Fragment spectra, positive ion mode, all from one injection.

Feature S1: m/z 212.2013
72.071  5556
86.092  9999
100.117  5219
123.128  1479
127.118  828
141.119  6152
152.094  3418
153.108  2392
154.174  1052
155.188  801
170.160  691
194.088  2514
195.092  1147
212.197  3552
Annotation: Tentative composition C13H26NO+. A better scan would help confirm this. Some main peaks are unassigned, so the spectrum may be mixed. RT = 2010 s

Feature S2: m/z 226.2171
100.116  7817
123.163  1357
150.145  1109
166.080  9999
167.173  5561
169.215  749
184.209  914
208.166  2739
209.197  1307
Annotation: Tentative composition C14H28NO+. A better scan would help confirm this. Some main peaks are unassigned, so the spectrum may be mixed. RT = 2009 s

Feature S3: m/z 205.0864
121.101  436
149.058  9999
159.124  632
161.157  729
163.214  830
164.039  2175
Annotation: Tentative composition C12H13O3+. A better scan would help confirm this. Some main peaks are unassigned, so the spectrum may be mixed. RT = 2008 s

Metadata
Organism or sample type: Homo sapiens
Acquired on: LTQ Velos ETD
Sample: method: LC-MS/MS lipidomics, positive mode; material: cerebrospinal fluid; clinical group: reference population, no known metabolic disease
Study: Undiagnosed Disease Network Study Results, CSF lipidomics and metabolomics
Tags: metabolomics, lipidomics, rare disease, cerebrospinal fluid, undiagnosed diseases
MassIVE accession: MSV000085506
